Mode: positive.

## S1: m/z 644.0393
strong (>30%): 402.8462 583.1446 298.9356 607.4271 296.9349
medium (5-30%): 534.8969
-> Tentatively Guanosine diphosphate mannose, Nc1nc2c(ncn2C2OC(COP(=O)(O)OP(=O)(O)OC3OC(CO)C(O)C(O)C3O)C(O)C2O)c(=O)[nH]1 or a related isomer (C16H25N5O16P2, [M+K]+). Elutes at 1.1 min.
Peaks:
- 402.8462 C3KN3O14P2+•

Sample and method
Acquired on: maXis
Study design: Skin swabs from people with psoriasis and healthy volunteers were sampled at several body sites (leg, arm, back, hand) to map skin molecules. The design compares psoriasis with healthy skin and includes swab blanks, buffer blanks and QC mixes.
Run type: blank
Study: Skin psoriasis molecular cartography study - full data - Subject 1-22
Tags: Skin, Psoriasis
Accession: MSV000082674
